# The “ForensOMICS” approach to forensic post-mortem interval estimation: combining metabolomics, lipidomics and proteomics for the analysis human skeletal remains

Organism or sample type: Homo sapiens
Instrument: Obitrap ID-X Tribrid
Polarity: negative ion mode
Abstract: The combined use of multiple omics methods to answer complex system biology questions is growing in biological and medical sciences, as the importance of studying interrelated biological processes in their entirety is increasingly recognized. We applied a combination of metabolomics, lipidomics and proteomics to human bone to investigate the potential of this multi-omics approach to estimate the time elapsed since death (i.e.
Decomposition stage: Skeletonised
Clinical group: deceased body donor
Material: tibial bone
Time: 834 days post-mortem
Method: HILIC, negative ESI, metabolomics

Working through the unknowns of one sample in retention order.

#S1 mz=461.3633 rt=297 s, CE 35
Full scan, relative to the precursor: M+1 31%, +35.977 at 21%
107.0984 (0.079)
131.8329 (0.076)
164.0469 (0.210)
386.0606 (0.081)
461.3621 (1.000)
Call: Tentative composition C29H49O4-. This scan alone may not settle the call.

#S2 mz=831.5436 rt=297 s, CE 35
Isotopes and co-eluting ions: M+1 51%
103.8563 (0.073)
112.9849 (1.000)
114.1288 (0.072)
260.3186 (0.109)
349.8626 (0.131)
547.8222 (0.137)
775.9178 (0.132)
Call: Tentative composition C41H81N2NaO11P-. This ion alone may not settle the call. Estimated probability 0.73.
Assigned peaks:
114.1288 C7H16N-
112.9849 C2H2NaO4-

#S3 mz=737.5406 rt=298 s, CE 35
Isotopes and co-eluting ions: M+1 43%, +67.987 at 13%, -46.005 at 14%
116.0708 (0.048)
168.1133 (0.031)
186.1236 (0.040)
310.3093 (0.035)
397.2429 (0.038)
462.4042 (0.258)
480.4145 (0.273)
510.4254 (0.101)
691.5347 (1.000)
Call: Tentative composition C40H73N4O8-. Estimated probability 0.81.
Assigned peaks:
691.5347 C39H71N4O6- loss of CH2O2
462.4042 C28H52N3O2-
116.0708 C5H10NO2-

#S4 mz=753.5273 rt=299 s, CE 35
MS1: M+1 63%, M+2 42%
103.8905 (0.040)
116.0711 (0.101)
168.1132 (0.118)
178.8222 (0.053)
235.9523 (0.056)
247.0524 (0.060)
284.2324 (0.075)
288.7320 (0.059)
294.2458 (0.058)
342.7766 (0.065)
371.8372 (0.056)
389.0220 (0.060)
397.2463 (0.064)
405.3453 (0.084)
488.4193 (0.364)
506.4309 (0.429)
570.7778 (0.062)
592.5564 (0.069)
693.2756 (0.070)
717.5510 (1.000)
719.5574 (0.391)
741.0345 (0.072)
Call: Mass differences fit HCl to 717.5510. No formula scored well. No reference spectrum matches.

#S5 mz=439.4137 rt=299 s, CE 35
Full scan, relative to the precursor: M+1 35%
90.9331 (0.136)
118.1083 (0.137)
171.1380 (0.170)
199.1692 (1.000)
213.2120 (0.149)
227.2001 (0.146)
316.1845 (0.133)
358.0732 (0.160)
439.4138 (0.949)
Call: Formula candidates: C28H55O3- (49% of fragment height). If right, neutral C28H56O3, [M-H]-. If C28H55O3-: assigned ions: 227.2001 C14H27O2-, 199.1692 C12H23O2-, 171.1380 C10H19O2-. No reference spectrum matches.

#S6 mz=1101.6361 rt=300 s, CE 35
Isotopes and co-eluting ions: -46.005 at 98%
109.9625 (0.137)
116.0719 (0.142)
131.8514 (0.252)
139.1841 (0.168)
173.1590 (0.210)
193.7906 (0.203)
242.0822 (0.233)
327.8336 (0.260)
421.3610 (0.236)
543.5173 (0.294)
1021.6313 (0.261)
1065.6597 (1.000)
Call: Mass differences fit HCl to 1065.6597. No formula scored well. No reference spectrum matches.

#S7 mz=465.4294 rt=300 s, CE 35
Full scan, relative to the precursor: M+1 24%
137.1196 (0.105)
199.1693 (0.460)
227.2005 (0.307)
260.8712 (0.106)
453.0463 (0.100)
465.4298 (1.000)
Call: Likely formula C30H58O3 ([M-H]-, ion C30H57O3-). This scan alone may not settle the call. Estimated probability 0.81.
Assigned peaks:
465.4298 C30H57O3- (precursor)
227.2005 C14H27O2-
199.1693 C12H23O2-
Chance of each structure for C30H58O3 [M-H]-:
[(Z,12R)-12-hydroxyoctadec-9-enyl] dodecanoate, CCCCCCCCCCCC(=O)OCCCCCCCCC=CCC(O)CCCCCC, p=0.10
16-hydroxyhexadecyl (Z)-tetradec-9-enoate, CCCCC=CCCCCCCCC(=O)OCCCCCCCCCCCCCCCCO, p=0.03
CCCCCCCCCCCCCCCC(O)C(C=O)C(=O)CCCCCCCCCCC (in silico), p=0.03
something else, p=0.84

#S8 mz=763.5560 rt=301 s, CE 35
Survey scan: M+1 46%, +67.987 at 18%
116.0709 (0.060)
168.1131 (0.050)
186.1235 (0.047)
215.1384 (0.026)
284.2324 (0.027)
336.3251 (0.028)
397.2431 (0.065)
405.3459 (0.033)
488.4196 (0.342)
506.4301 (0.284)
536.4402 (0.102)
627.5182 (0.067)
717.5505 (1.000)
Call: Tentative composition C40H80N2O9P-. This scan alone may not settle the call. Estimated probability 0.72.
Assigned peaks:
717.5505 C39H78N2O7P- loss of CH2O2
536.4402 C29H63NO5P-
506.4301 C28H61NO4P-
488.4196 C28H59NO3P-
116.0709 C5H10NO2-
